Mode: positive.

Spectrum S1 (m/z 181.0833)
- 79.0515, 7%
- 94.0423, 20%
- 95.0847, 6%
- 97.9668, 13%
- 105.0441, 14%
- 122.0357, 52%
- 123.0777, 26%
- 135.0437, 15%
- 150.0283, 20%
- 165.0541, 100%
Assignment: By mass alone: 105.0441 C6H5N2+, 95.0847 C7H11+. No formula scored well. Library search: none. Retention time: 1.4 min.

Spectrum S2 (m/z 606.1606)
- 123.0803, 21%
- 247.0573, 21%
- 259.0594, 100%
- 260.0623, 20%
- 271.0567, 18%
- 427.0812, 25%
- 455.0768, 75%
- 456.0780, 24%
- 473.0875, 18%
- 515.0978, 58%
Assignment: Losses from the precursor: C3H9NO2 to 515.0978. No formula scored well. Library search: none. Retention time: 4.6 min.

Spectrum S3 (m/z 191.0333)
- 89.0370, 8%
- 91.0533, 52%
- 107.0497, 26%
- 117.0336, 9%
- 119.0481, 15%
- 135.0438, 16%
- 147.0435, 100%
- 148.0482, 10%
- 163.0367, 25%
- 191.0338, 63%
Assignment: Likely formula C10H6O4 ([M+H]+, ion C10H7O4+). Retention time: 3.1 min.
Ranked candidates for C10H6O4 [M+H]+: 13% chromocarb, O=C(O)c1cc(=O)c2ccccc2o1; 7% O=c1ccc2ccc3c(c2o1)OCO3; 5% 2-hydroxy-1-oxoindene-5-carboxylic acid, O=C(O)c1ccc2c(c1)C=C(O)C2=O; 75% none of these
Annotated peaks: 91.0533 = C7H7+ (loss of C3O4); 107.0497 = C7H7O+ (loss of C3O3); 117.0336 = C8H5O+ (loss of C2H2O3); 119.0481 = C8H7O+ (loss of C2O3); 135.0438 = C8H7O2+ (loss of C2O2); 147.0435 = C9H7O2+ (loss of CO2); 191.0338 = precursor

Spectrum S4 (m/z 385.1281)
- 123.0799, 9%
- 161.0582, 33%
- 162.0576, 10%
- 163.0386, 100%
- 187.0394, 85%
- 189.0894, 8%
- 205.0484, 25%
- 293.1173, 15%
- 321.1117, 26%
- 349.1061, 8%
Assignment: Tentative composition C21H21O7+. This ion alone may not settle the call. Retention time: 4.1 min.
Annotated peaks: 161.0582 = C10H9O2+; 163.0386 = C9H7O3+; 189.0894 = C12H13O2+; 205.0484 = C11H9O4+; 293.1173 = C19H17O3+ (loss of C2H4O4); 321.1117 = C20H17O4+ (loss of CH2O2 + H2O); 349.1061 = C21H17O5+ (loss of 2 H2O)

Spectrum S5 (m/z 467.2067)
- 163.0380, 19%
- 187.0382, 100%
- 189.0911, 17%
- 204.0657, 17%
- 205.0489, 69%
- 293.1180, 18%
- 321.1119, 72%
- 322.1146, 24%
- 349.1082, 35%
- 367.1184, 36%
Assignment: Likely formula C27H30O7 ([M+H]+, ion C27H31O7+). A better scan would help confirm this. Retention time: 4.7 min.
Annotated peaks: 163.0380 = C9H7O3+; 187.0382 = C11H7O3+; 189.0911 = C12H13O2+; 205.0489 = C11H9O4+; 321.1119 = C20H17O4+

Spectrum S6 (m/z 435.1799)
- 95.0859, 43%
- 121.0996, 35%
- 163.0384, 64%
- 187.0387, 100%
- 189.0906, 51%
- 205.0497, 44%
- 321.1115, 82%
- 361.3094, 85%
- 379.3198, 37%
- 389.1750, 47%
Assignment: Likely formula C26H26O6 ([M+H]+, ion C26H27O6+). Retention time: 4.4 min.
Annotated peaks: 95.0859 = C7H11+; 163.0384 = C9H7O3+; 187.0387 = C11H7O3+; 189.0906 = C12H13O2+; 205.0497 = C11H9O4+; 321.1115 = C20H17O4+; 389.1750 = C25H25O4+ (loss of CH2O2)

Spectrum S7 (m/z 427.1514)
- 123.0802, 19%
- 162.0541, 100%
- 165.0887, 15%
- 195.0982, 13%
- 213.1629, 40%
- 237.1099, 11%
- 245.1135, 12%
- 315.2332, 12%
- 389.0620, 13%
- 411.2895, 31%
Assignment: No formula scored well. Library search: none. Retention time: 3.9 min.

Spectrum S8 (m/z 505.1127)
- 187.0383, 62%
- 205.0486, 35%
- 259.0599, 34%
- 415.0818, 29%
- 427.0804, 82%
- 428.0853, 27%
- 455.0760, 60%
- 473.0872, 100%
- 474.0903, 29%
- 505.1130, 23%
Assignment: Tentative composition C27H21O10+. Retention time: 4.1 min.
Ranked candidates for C27H20O10 [M+H]+: 21% COC12c3c(C)cc(O)c4c(=O)occ(c34)C(=O)C1C13COC(=O)c4c(O)cc(C)c(c41)C(=O)C2C3O; 6% Dehydrocitreaglycon A, COC1(C)Cc2cc3c(c(O)c2C(=O)O1)-c1c(cc2oc4ccc(C(=O)O)c(O)c4c(=O)c2c1O)CC3; 73% none of these
Annotated peaks: 187.0383 = C11H7O3+; 205.0486 = C11H9O4+; 259.0599 = C14H11O5+; 415.0818 = C24H15O7+ (loss of C3H6O3); 427.0804 = C25H15O7+ (loss of C2H6O3); 455.0760 = C26H15O8+ (loss of CH6O2); 473.0872 = C26H17O9+ (loss of CH4O); 505.1130 = precursor

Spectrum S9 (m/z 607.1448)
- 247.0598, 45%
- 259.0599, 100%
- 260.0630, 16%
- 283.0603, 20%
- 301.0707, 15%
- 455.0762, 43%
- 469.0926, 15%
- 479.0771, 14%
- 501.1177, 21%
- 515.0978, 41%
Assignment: Tentative composition C31H27O13+. This ion alone may not settle the call. Retention time: 4.0 min.
Annotated peaks: 247.0598 = C13H11O5+; 259.0599 = C14H11O5+; 283.0603 = C16H11O5+; 301.0707 = C16H13O6+; 455.0762 = C26H15O8+; 501.1177 = C28H21O9+; 515.0978 = C28H19O10+ (loss of C3H8O3)

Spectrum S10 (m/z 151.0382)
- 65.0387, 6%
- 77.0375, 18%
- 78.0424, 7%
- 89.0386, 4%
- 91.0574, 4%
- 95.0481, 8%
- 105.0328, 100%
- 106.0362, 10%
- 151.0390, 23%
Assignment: Likely formula C8H6O3 ([M+H]+, ion C8H7O3+). Retention time: 2.1 min.
Ranked candidates for C8H6O3 [M+H]+: 14% Benzoylformic acid, O=C(O)C(=O)c1ccccc1; 11% 3,10-dioxatricyclo[5.2.1.01,5]deca-5,8-dien-4-one, O=C1OCC23C=CC(C=C12)O3; 5% 2-carboxybenzaldehyde, O=Cc1ccccc1C(=O)O; 4% 3a,4-dihydro-2-benzofuran-1,3-dione, O=C1OC(=O)C2CC=CC=C12; 66% none of these
Annotated peaks: 65.0387 = C5H5+ (loss of C3H2O3); 77.0375 = C6H5+ (loss of C2H2O3); 89.0386 = C7H5+ (loss of CH2O3); 95.0481 = C6H7O+ (loss of C2O2); 105.0328 = C7H5O+ (loss of CH2O2); 151.0390 = precursor

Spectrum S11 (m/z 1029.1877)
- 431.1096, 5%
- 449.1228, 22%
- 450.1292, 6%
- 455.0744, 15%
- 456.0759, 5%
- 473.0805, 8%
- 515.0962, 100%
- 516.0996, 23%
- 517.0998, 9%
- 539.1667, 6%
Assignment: Likely formula C28H18O10 ([2M+H]+, ion C56H37O20+). This ion alone may not settle the call. Retention time: 4.9 min.
Annotated peaks: 431.1096 = C25H19O7+; 449.1228 = C25H21O8+; 455.0744 = C26H15O8+; 515.0962 = C28H19O10+

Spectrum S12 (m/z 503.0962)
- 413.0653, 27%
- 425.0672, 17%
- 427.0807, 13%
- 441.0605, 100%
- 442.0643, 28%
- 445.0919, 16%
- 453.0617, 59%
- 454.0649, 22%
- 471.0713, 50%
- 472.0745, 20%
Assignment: Likely formula C27H18O10 ([M+H]+, ion C27H19O10+). Retention time: 4.6 min.
Ranked candidates for C27H18O10 [M+H]+: 11% COC12c3c(C)cc(O)c4c(=O)occ(c34)C(=O)C1C13COC(=O)c4c(O)cc(C)c(c41)C(=O)C2C3=O (in silico); 89% none of these
Annotated peaks: 413.0653 = C24H13O7+ (loss of C3H6O3); 427.0807 = C25H15O7+ (loss of C2H4O3); 441.0605 = C25H13O8+ (loss of C2H6O2); 445.0919 = C25H17O8+ (loss of C2H2O2); 471.0713 = C26H15O9+ (loss of CH4O)

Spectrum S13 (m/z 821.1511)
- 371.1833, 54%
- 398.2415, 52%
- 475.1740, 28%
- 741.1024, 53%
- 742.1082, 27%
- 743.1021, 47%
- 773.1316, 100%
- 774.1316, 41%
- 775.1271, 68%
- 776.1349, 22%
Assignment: Losses from the precursor: C6H6 to 743.1021. No formula scored well. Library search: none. Retention time: 4.4 min.

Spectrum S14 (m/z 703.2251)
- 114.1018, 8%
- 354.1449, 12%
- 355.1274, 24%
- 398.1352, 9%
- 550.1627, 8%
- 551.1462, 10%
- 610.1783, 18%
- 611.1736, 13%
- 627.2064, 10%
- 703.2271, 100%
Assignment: By mass alone: 114.1018 C5H12N3+. Ranked ion formulas (unconfirmed): C39H30F3N6O4+ (100% of fragment height). Top candidate: [M+H]+ of C39H29F3N6O4. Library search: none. Retention time: 3.5 min.

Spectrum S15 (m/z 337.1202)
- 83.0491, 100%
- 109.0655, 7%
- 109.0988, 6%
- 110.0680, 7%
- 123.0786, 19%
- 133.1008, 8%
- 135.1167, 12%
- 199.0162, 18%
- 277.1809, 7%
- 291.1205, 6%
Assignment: By mass alone: 135.1167 C10H15+, 133.1008 C10H13+, 83.0491 C5H7O+. No formula scored well. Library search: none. Retention time: 5.0 min.

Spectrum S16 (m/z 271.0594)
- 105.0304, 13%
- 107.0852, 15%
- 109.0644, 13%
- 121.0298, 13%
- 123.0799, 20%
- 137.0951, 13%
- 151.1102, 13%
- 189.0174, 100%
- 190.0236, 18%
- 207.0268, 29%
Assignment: Tentative composition C15H11O5+. Retention time: 3.6 min.

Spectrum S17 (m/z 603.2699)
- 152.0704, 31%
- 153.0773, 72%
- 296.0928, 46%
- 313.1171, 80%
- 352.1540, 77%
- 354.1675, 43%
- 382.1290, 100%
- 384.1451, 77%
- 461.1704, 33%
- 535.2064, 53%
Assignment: Losses from the precursor: C5H8 to 535.2064. By mass alone: 152.0704 C8H10NO2+. No formula scored well. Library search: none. Retention time: 3.5 min.

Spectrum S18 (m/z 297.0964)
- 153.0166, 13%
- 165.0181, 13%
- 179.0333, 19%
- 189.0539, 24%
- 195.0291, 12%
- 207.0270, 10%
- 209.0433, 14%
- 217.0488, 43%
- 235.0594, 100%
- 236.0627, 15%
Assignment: Likely formula C14H16O7 ([M+H]+, ion C14H17O7+). Retention time: 2.9 min.
Annotated peaks: 165.0181 = C8H5O4+; 179.0333 = C9H7O4+; 189.0539 = C11H9O3+; 195.0291 = C9H7O5+; 209.0433 = C10H9O5+ (loss of C4H8O2); 217.0488 = C12H9O4+ (loss of C2H8O3); 235.0594 = C12H11O5+ (loss of C2H6O2)

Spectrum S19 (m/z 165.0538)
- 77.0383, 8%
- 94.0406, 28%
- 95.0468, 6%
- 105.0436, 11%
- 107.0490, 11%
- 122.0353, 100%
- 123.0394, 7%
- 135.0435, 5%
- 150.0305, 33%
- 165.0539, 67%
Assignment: Tentative composition C9H9O3+. Retention time: 4.1 min.
Annotated peaks: 77.0383 = C6H5+ (loss of C3H4O3); 94.0406 = C6H6O+•; 107.0490 = C7H7O+ (loss of C2H2O2); 122.0353 = C7H6O2+•; 135.0435 = C8H7O2+ (loss of CH2O); 150.0305 = C8H6O3+•; 165.0539 = precursor

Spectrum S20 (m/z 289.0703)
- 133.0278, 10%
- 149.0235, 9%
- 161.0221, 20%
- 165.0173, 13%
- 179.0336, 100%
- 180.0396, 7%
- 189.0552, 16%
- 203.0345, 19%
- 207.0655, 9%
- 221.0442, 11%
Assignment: Likely formula C15H12O6 ([M+H]+, ion C15H13O6+). Retention time: 2.9 min.
Annotated peaks: 133.0278 = C8H5O2+; 149.0235 = C8H5O3+; 161.0221 = C9H5O3+; 165.0173 = C8H5O4+; 179.0336 = C9H7O4+; 207.0655 = C11H11O4+ (loss of C4H2O2); 221.0442 = C11H9O5+ (loss of C4H4O)

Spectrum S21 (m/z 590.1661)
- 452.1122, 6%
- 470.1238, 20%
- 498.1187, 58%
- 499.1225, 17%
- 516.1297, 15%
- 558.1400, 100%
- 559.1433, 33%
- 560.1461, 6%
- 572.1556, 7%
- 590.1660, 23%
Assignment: Losses from the precursor: CH4O to 558.1400. Ranked ion formulas (unconfirmed): C31H28NO11+ (84% of fragment height). Top candidate: [M+H]+ of C31H27NO11. Assuming C31H28NO11+: fragment formulas: 572.1556 C31H26NO10+, 558.1400 C30H24NO10+, 498.1187 C28H20NO8+, 470.1238 C27H20NO7+, 452.1122 C27H18NO6+. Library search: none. Retention time: 4.2 min.

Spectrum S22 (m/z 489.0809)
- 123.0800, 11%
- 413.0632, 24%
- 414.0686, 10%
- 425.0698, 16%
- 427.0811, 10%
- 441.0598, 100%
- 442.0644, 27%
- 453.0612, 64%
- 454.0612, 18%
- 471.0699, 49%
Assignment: Likely formula C26H16O10 ([M+H]+, ion C26H17O10+). Retention time: 4.9 min.
Annotated peaks: 413.0632 = C24H13O7+ (loss of C2H4O3); 427.0811 = C25H15O7+ (loss of CH2O3); 441.0598 = C25H13O8+ (loss of CH4O2); 471.0699 = C26H15O9+ (loss of H2O)

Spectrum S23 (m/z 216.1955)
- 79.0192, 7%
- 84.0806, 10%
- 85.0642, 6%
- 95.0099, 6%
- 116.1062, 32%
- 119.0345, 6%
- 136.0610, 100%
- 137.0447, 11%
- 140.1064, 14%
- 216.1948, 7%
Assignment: Tentative composition C12H26NO2+. Much of the strong signal is not assigned to this ion. Retention time: 0.2 min.

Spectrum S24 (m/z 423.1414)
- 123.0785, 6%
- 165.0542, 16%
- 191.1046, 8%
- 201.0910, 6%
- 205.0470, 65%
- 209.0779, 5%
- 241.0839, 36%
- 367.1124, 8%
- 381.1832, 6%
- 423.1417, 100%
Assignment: Likely Kasanosin C, CC=CC1=CC2=C(CO1)C(=O)C(C)(OC(=O)c1c(C)cc(O)cc1OC)C(O)C2 or a close isomer (C22H24O7, [M+Na]+). Class: Azaphilones. Retention time: 4.1 min.
Ranked candidates for C22H24O7 [M+Na]+: 43% Kasanosin C, CC=CC1=CC2=C(CO1)C(=O)C(C)(OC(=O)c1c(C)cc(O)cc1OC)C(O)C2; 11% Comazaphilone G, CC=CC1=CC2=C(CO1)C(=O)C(C)(O)C(OC(=O)c1c(C)cc(O)cc1OC)C2; 46% none of these
Annotated peaks: 165.0542 = C9H9O3+; 201.0910 = C13H13O2+; 205.0470 = C9H10NaO4+; 209.0779 = C9H14NaO4+; 367.1124 = C19H20NaO6+ (loss of C3H4O); 423.1417 = precursor

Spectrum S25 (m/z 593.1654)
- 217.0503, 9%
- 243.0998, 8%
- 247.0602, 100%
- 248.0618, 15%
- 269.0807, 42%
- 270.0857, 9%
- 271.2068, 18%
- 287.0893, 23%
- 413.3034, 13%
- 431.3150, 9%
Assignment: Tentative composition C31H29O12+. Retention time: 4.1 min.
Annotated peaks: 243.0998 = C15H15O3+; 247.0602 = C13H11O5+; 269.0807 = C16H13O4+; 287.0893 = C16H15O5+

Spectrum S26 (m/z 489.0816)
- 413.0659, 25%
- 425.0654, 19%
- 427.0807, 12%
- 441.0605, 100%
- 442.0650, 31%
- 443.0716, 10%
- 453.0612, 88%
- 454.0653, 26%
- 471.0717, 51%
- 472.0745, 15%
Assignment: Likely formula C26H16O10 ([M+H]+, ion C26H17O10+). Retention time: 4.2 min.
Annotated peaks: 413.0659 = C24H13O7+ (loss of C2H4O3); 425.0654 = C25H13O7+ (loss of CH2O2 + H2O); 427.0807 = C25H15O7+ (loss of CH2O3); 441.0605 = C25H13O8+ (loss of CH4O2); 471.0717 = C26H15O9+ (loss of H2O)

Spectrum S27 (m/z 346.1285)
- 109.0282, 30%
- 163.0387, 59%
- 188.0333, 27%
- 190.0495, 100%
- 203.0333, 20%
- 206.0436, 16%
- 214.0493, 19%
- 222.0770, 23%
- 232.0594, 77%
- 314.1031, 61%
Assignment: Tentative composition C18H20NO6+. Retention time: 2.9 min.
Ranked candidates for C18H19NO6 [M+H]+: 14% O=c1cc(CN2CCC3(CC2)OCCO3)c2cc3c(cc2o1)OCO3; 4% COC(=O)CCC(C)=CCc1c(O)c2c(c(C#N)c1OC)COC2=O; 3% COC(=O)c1cc(NCCC(=O)c2ccc(C)o2)cc(C(=O)OC)c1; 79% none of these
Annotated peaks: 109.0282 = C6H5O2+; 163.0387 = C9H7O3+; 188.0333 = C10H6NO3+; 190.0495 = C10H8NO3+; 203.0333 = C11H7O4+; 206.0436 = C10H8NO4+; 214.0493 = C12H8NO3+; 232.0594 = C12H10NO4+

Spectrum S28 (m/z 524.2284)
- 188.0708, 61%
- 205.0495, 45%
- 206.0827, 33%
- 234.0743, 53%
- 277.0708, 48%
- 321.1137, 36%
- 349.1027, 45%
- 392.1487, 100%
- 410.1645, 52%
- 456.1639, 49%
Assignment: Losses from the precursor: C5H8 to 456.1639. No formula scored well. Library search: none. Retention time: 3.8 min.

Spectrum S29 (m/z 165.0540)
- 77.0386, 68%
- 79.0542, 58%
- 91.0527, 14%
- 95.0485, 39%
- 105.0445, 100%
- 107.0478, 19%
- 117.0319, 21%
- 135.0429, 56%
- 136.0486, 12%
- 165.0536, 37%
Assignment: Tentative composition C9H9O3+. Retention time: 3.2 min.
Annotated peaks: 77.0386 = C6H5+ (loss of C3H4O3); 79.0542 = C6H7+ (loss of C3H2O3); 95.0485 = C6H7O+ (loss of C3H2O2); 135.0429 = C8H7O2+ (loss of CH2O); 165.0536 = precursor

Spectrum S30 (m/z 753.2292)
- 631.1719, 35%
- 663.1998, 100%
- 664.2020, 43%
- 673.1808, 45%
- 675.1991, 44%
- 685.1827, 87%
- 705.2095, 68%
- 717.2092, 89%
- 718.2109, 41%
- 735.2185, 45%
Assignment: Losses from the precursor: H2O to 735.2185. No formula scored well. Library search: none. Retention time: 4.0 min.

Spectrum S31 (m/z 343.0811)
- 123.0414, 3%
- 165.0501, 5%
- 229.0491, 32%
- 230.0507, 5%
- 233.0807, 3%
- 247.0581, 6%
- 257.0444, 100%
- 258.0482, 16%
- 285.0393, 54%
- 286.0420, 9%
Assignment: Likely formula C18H14O7 ([M+H]+, ion C18H15O7+). Retention time: 3.2 min.
Annotated peaks: 229.0491 = C13H9O4+; 257.0444 = C14H9O5+ (loss of C4H6O2); 285.0393 = C15H9O6+ (loss of C3H6O)

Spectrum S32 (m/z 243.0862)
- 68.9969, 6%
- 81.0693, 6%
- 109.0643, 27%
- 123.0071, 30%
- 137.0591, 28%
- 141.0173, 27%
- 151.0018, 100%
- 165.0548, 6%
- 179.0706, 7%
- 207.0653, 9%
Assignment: Likely formula C11H14O6 ([M+H]+, ion C11H15O6+). Retention time: 2.7 min.
Ranked candidates for C11H14O6 [M+H]+: 9% CC1(C)CC(=O)C2=C(O1)C(=O)C(O)C(O)C2O (in silico); 5% CC(O)CCCC1=C(O)C(=CC(=O)O)OC1=O; 4% O=C(O)C=C1OC(=O)C(CCCCCO)=C1O; 82% none of these
Annotated peaks: 68.9969 = C3HO2+; 81.0693 = C6H9+; 109.0643 = C7H9O+; 137.0591 = C8H9O2+; 141.0173 = C6H5O4+; 165.0548 = C9H9O3+ (loss of C2H6O3); 179.0706 = C10H11O3+ (loss of CH2O2 + H2O); 207.0653 = C11H11O4+ (loss of 2 H2O)

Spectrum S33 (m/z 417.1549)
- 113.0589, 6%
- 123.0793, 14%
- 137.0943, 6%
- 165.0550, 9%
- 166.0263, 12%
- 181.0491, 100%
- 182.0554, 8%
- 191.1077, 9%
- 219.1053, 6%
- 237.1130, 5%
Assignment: Likely formula C22H24O8 ([M+H]+, ion C22H25O8+). Class: Azaphilones. Retention time: 3.9 min.
Ranked candidates for C22H24O8 [M+H]+: 20% CC=CC1=CC2=C(CO1)C(=O)C(C)(O)C(OC(=O)c1c(O)cc(OC)c(O)c1C)C2; 9% Comazaphilone E, CC=CC1=CC2=C(CO1)C(=O)C(C)(O)C(OC(=O)c1c(C)cc(O)c(O)c1OC)C2; 4% Comazaphilone C, CC=CC1=CC2=C(CO1)C(=O)C(C)(OC(=O)c1c(C)cc(O)c(O)c1OC)C(O)C2; 67% none of these
Annotated peaks: 113.0589 = C6H9O2+; 165.0550 = C9H9O3+; 166.0263 = C8H6O4+•; 181.0491 = C9H9O4+

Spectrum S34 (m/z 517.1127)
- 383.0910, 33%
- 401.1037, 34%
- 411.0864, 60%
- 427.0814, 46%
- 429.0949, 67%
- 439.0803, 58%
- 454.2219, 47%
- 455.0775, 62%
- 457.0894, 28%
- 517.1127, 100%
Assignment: Likely formula C28H20O10 ([M+H]+, ion C28H21O10+). Retention time: 4.4 min.
Ranked candidates for C28H20O10 [M+H]+: 21% CC(=O)OC1C2C(=O)c3c(C)cc(O)c4c3C1(COC4=O)c1c(O)c3c4c(c(O)cc(C)c4c12)C(=O)OC3; 79% none of these
Annotated peaks: 383.0910 = C24H15O5+; 411.0864 = C25H15O6+; 427.0814 = C25H15O7+ (loss of C3H6O3); 429.0949 = C25H17O7+ (loss of C3H4O3); 439.0803 = C26H15O7+ (loss of C2H6O3); 457.0894 = C26H17O8+ (loss of C2H4O2); 517.1127 = precursor

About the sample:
Source: Mycochaetophora gentianae
Acquired on: impact HD
Preparation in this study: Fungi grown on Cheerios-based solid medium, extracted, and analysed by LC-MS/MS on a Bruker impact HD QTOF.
Medium: Cheerios-based medium
Material: fungal culture extract
Project: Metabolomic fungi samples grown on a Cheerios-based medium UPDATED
Tags: Metabolomic, fungi, Microbes, Cheerios
MassIVE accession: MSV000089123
